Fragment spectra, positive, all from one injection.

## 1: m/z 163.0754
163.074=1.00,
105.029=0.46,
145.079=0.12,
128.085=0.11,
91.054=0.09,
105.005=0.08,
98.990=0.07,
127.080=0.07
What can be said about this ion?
Best ion formula, uncertain: C10H11O2+. Elutes at 1.0 min.

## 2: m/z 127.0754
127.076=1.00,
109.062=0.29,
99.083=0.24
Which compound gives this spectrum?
Ion formula C7H11O2+; adduct and structure open. This scan alone may not settle the call. Elutes at 1.0 min.

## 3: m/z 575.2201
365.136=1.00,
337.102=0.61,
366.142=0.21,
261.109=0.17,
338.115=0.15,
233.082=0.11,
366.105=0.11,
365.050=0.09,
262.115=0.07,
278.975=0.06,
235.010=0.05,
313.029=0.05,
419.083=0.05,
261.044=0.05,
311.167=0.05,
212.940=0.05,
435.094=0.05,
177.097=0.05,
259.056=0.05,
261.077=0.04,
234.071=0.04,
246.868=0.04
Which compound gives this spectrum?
Ion C31H36NaO9+, likely [M+Na]+ of C31H36O9; structure open. Confidence 0.75. Elutes at 1.0 min.
Annotated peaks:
  233.082 C13H13O4+
  235.010 C7H7O9+
  261.077 C14H13O5+
  261.109 C13H18NaO4+
  311.167 C20H23O3+
  337.102 C18H18NaO5+

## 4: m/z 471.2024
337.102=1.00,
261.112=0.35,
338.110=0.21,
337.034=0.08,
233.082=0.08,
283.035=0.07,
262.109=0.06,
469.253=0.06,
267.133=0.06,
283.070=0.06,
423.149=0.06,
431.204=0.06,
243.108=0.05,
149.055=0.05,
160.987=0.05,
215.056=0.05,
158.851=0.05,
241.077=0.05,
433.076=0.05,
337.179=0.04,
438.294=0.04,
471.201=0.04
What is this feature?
Best ion formula, uncertain: C24H32NaO8+. This scan alone may not settle the call. Confidence 0.58. Elutes at 1.0 min.
Annotated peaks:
  215.056 C9H11O6+
  233.082 C13H13O4+
  243.108 C8H19O8+
  267.133 C16H20NaO2+
  337.102 C18H18NaO5+
  471.201 C24H32NaO8+ precursor

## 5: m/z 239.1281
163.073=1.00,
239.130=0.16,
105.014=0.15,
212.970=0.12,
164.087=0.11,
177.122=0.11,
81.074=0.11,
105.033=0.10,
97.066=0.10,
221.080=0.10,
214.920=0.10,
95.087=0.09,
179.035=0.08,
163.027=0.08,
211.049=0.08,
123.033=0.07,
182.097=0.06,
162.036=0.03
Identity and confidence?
Ion formula C13H19O4+; adduct and structure open. This scan alone may not settle the call. Much of the strong signal is not assigned to this ion. Elutes at 1.0 min.

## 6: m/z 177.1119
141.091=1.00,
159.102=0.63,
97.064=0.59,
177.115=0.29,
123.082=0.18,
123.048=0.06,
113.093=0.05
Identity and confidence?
Ion C8H17O4+, likely [M+H]+ of C8H16O4; structure open. This scan alone may not settle the call. Confidence 0.92. Elutes at 1.1 min.
Candidates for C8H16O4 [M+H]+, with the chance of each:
  CC(O)C1(O)CCC(O)OC1C (in silico): 7%
  2,3-Dihydropyrenophorolic acid, CC(O)CCC(O)CCC(=O)O: 4%
  other: 89%
Annotated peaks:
  97.064 C6H9O+
  123.082 C8H11O+
  141.091 C8H13O2+
  159.102 C8H15O3+

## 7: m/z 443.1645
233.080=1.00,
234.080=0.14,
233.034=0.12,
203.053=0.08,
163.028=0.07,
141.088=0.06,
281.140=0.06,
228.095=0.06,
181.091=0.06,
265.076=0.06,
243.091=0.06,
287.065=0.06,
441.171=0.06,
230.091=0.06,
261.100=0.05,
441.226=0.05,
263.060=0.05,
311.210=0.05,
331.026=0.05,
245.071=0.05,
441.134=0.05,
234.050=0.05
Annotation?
Ion formula C22H28NaO8+; adduct and structure open. This scan alone may not settle the call. Confidence 0.95. Elutes at 1.1 min.
Annotated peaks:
  141.088 C6H14NaO2+
  203.053 C6H12NaO6+
  281.140 C15H21O5+

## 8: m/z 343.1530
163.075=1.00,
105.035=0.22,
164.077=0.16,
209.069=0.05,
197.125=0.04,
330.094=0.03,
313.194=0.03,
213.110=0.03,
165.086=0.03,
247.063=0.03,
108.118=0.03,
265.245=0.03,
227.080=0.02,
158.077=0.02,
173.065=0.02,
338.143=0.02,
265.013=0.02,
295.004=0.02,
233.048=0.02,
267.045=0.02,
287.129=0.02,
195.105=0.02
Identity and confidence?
[M+H]+ of C20H22O5; best candidate, uncertain: Di(propylene glycol) dibenzoate, CC(COCC(C)OC(=O)c1ccccc1)OC(=O)c1ccccc1. This scan alone may not settle the call. Confidence 0.52. Elutes at 1.1 min.
Candidates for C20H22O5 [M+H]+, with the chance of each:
  Di(propylene glycol) dibenzoate, CC(COCC(C)OC(=O)c1ccccc1)OC(=O)c1ccccc1: 52%
  2-(2-benzoyloxypropoxy)propyl benzoate, CC(COC(=O)c1ccccc1)OCC(C)OC(=O)c1ccccc1: 7%
  3-(3-benzoyloxypropoxy)propyl benzoate, O=C(OCCCOCCCOC(=O)c1ccccc1)c1ccccc1: 4%
  other: 37%
Annotated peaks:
  163.075 C10H11O2+

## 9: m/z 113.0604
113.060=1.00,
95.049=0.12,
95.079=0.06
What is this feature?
Ion C6H9O2+, likely [M+H]+ of C6H8O2; structure open. This scan alone may not settle the call. Confidence 0.76. Elutes at 1.3 min.
Candidates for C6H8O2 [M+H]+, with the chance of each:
  Parasorbic acid, CC1CC=CC(=O)O1: 23%
  other: 77%
Annotated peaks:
  95.049 C6H7O+
  113.060 C6H9O2+ precursor

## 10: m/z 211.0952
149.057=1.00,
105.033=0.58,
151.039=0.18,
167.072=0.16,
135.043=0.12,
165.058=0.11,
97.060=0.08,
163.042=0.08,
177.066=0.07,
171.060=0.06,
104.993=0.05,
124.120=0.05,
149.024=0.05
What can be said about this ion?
Ion formula C11H15O4+; adduct and structure open. This scan alone may not settle the call. Much of the strong signal is not assigned to this ion. Elutes at 1.3 min.

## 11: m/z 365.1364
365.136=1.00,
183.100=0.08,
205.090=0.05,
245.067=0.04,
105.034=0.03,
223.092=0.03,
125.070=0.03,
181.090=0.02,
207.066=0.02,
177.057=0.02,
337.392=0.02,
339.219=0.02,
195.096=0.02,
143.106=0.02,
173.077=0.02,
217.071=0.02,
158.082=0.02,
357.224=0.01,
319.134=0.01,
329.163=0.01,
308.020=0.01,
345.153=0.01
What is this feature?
Best ion formula, uncertain: C20H22NaO5+. This scan alone may not settle the call. Elutes at 1.3 min.

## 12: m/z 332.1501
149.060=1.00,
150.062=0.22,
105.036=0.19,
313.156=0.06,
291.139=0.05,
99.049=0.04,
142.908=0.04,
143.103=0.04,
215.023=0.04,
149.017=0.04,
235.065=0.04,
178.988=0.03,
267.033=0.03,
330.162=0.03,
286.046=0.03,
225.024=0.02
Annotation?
Ion formula C18H22NO5+; adduct and structure open. This scan alone may not settle the call. Confidence 0.96. Elutes at 1.4 min.
Candidates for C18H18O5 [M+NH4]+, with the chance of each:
  Diethylene glycol dibenzoate, O=C(OCCOCCOC(=O)c1ccccc1)c1ccccc1: 30%
  other: 70%
Annotated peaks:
  149.060 C9H9O2+

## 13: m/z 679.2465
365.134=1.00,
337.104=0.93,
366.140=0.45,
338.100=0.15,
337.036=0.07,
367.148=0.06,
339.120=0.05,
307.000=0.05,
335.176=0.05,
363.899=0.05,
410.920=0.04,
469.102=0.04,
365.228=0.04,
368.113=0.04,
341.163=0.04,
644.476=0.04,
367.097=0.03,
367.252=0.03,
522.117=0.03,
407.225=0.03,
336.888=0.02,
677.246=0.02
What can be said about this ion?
Best ion formula, uncertain: C35H35N8O5S+. This scan alone may not settle the call. Confidence 0.65. Elutes at 1.4 min.
Candidates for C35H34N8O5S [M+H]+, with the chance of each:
  [C-]#[N+]C(=Cc1cc2c(s1)-c1ccc(N(C)CCOC(=O)NCc3ccc(COc4nc(N)nc5nc[nH]c45)cc3)cc1C2(C)C)C(=O)OC: 18%
  COC(=O)C(C#N)=Cc1cc2c(s1)-c1ccc(N(C)CCOC(=O)NCc3ccc(COc4nc(N)nc5nc[nH]c45)cc3)cc1C2(C)C: 8%
  other: 74%

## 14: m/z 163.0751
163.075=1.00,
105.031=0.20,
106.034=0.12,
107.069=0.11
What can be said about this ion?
Best ion formula, uncertain: C10H11O2+. Elutes at 1.5 min.

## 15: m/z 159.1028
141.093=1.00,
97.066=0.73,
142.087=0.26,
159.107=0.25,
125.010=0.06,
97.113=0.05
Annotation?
Ion C8H15O3+, likely [M+H]+ of C8H14O3; structure open. This scan alone may not settle the call. Confidence 0.83. Elutes at 1.6 min.
Candidates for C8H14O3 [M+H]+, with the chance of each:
  1,3,4,4a,5,6,8,8a-octahydropyrano[3,4-c]pyran-3-ol, OC1CC2CCOCC2CO1: 8%
  1,4-dioxaspiro[4.5]decan-6-ol, OC1CCCCC12OCCO2: 4%
  1,7,10-trioxaspiro[4.6]undecane, C1COC2(C1)COCCOC2: 4%
  other: 84%
Annotated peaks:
  97.066 C6H9O+
  141.093 C8H13O2+

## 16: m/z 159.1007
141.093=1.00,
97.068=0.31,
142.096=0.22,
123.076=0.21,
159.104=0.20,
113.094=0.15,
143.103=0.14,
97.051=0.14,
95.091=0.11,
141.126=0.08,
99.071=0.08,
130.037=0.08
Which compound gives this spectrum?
Ion formula C8H15O3+; adduct and structure open. This scan alone may not settle the call. Elutes at 1.6 min.

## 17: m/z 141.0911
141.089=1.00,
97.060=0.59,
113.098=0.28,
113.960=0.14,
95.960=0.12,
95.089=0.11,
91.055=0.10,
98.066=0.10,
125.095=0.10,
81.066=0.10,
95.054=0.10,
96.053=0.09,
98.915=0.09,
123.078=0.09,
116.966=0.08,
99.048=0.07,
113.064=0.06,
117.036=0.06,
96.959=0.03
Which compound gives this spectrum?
Ion formula C8H13O2+; adduct and structure open. This scan alone may not settle the call. Elutes at 1.6 min.

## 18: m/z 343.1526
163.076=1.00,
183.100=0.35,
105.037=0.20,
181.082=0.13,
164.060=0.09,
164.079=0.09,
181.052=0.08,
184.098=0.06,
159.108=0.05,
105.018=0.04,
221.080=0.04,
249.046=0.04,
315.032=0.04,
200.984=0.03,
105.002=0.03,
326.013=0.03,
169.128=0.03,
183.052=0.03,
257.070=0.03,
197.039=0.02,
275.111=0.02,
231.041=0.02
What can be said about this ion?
[M+H]+ of C20H22O5; best candidate, uncertain: Di(propylene glycol) dibenzoate, CC(COCC(C)OC(=O)c1ccccc1)OC(=O)c1ccccc1. Class: Benzene and substituted derivatives. Confidence 0.55. Elutes at 1.6 min.
Candidates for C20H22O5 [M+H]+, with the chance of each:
  Di(propylene glycol) dibenzoate, CC(COCC(C)OC(=O)c1ccccc1)OC(=O)c1ccccc1: 55%
  2-(2-benzoyloxypropoxy)propyl benzoate, CC(COC(=O)c1ccccc1)OCC(C)OC(=O)c1ccccc1: 20%
  3-(3-benzoyloxypropoxy)propyl benzoate, O=C(OCCCOCCCOC(=O)c1ccccc1)c1ccccc1: 6%
  2-(1-benzoyloxypropan-2-yloxy)propyl benzoate, CC(COC(=O)c1ccccc1)OC(C)COC(=O)c1ccccc1: 6%
  other: 13%
Annotated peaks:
  105.018 C3H5O4+
  163.076 C10H11O2+
  183.100 C10H15O3+
  221.080 C12H13O4+

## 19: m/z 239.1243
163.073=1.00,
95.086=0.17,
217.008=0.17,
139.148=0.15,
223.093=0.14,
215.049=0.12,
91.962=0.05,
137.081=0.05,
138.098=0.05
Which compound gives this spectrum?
Best ion formula, uncertain: C11H20NaO4+. Confidence 0.51. Elutes at 1.6 min.
Annotated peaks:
  95.086 C7H11+
  137.081 C5H13O4+
  163.073 C8H12NaO2+
  223.093 C10H16NaO4+

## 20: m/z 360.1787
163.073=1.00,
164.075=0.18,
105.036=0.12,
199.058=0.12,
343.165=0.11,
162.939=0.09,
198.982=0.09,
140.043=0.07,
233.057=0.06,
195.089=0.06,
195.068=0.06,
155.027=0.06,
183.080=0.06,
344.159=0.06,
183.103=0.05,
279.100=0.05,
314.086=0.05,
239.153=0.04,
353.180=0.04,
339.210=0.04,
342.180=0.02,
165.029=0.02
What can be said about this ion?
Best ion formula, uncertain: C20H26NO5+. This scan alone may not settle the call. Much of the strong signal is not assigned to this ion. Elutes at 1.7 min.

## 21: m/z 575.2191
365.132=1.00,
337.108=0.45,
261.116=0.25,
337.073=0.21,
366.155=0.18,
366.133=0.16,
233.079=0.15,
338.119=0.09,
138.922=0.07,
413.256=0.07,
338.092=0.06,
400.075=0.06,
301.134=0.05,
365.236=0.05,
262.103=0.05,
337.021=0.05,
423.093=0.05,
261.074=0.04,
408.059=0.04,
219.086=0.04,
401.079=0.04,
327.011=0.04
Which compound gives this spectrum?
Best ion formula, uncertain: C31H36NaO9+. This scan alone may not settle the call. Confidence 0.72. Elutes at 1.7 min.
Annotated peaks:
  337.073 C19H13O6+
  365.132 C20H22NaO5+

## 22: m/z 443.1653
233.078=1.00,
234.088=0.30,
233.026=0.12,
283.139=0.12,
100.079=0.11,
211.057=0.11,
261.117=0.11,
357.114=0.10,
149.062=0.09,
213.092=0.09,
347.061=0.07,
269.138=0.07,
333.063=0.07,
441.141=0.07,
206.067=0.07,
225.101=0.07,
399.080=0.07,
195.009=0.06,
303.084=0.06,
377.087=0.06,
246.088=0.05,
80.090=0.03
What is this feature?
Ion formula C22H28NaO8+; adduct and structure open. This scan alone may not settle the call. Confidence 0.96. Elutes at 1.8 min.
Annotated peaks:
  211.057 C8H12NaO5+
  213.092 C14H13O2+
  233.078 C11H14NaO4+
  283.139 C11H23O8+

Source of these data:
Sample origin: Homo sapiens
Acquired on: maXis
Study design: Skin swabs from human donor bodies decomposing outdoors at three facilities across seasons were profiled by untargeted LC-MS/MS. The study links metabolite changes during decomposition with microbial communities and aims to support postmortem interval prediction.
Sample metadata: extract: 80% methanol; clinical group: deceased; method: reverse phase C18, positive ESI, maXis II; material: skin swab; treatment: decomposition of donor body outdoors
Study: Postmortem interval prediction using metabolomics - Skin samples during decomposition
